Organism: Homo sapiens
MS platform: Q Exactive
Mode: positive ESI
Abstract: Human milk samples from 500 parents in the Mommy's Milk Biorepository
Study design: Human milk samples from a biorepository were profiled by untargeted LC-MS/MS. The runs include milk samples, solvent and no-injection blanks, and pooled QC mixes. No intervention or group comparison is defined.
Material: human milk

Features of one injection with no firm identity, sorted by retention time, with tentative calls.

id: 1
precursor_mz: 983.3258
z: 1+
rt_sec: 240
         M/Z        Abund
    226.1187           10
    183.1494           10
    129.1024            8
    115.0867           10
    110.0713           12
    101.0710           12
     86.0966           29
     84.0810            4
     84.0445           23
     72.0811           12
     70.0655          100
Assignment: By mass alone: 129.1024 C6H13N2O+, 115.0867 C5H11N2O+, 110.0713 C5H8N3+, 101.0710 C4H9N2O+, 86.0966 C5H12N+, 84.0445 C4H6NO+, 72.0811 C4H10N+, 70.0655 C4H8N+. Formula: undetermined. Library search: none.

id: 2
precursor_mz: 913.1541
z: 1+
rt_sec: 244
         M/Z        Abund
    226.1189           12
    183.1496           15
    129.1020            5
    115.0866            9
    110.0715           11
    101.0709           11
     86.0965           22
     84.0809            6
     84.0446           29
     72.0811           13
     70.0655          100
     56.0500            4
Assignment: By mass alone: 115.0866 C5H11N2O+, 110.0715 C5H8N3+, 101.0709 C4H9N2O+, 86.0965 C5H12N+, 84.0809 C5H10N+, 84.0446 C4H6NO+, 72.0811 C4H10N+, 70.0655 C4H8N+. Formula: undetermined. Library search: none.

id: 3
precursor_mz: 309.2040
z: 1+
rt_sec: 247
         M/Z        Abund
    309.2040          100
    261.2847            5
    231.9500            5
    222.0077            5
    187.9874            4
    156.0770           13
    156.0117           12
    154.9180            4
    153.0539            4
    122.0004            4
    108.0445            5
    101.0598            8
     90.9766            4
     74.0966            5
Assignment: By mass alone: 156.0770 C6H10N3O2+, 108.0445 C6H6NO+, 101.0598 C5H9O2+, 74.0966 C4H12N+. Formula: undetermined. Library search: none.

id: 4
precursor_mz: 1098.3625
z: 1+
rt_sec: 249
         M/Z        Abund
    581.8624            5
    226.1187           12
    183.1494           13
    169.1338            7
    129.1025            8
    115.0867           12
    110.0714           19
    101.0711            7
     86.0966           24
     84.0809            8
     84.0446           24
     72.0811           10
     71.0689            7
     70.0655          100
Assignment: By mass alone: 169.1338 C9H17N2O+, 129.1025 C6H13N2O+, 115.0867 C5H11N2O+, 110.0714 C5H8N3+, 101.0711 C4H9N2O+, 86.0966 C5H12N+, 84.0809 C5H10N+, 84.0446 C4H6NO+, 72.0811 C4H10N+, 70.0655 C4H8N+. Formula: undetermined. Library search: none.

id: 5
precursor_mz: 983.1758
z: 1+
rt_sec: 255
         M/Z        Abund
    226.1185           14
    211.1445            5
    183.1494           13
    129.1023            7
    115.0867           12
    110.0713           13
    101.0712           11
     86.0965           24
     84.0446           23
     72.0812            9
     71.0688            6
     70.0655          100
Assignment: By mass alone: 129.1023 C6H13N2O+, 115.0867 C5H11N2O+, 110.0713 C5H8N3+, 101.0712 C4H9N2O+, 86.0965 C5H12N+, 84.0446 C4H6NO+, 72.0812 C4H10N+, 70.0655 C4H8N+. Formula: undetermined. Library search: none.

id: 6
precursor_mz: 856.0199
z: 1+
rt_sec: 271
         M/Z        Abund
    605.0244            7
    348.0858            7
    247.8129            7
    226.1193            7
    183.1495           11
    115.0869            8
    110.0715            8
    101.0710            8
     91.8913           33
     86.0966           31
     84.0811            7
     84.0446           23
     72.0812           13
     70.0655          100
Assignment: By mass alone: 115.0869 C5H11N2O+, 110.0715 C5H8N3+, 101.0710 C4H9N2O+, 86.0966 C5H12N+, 84.0811 C5H10N+, 84.0446 C4H6NO+, 72.0812 C4H10N+, 70.0655 C4H8N+. Formula: undetermined. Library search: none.

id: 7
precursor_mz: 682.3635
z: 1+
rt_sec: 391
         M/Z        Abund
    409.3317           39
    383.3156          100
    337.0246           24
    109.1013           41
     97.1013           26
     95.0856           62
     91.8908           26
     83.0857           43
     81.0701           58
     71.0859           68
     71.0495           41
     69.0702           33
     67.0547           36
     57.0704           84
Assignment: By mass alone: 109.1013 C8H13+, 97.1013 C7H13+, 95.0856 C7H11+, 83.0857 C6H11+, 81.0701 C6H9+, 71.0859 C5H11+, 71.0495 C4H7O+, 69.0702 C5H9+, 67.0547 C5H7+, 57.0704 C4H9+. Tentative formulas, best first: C31H56NO15+ 0.37. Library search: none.
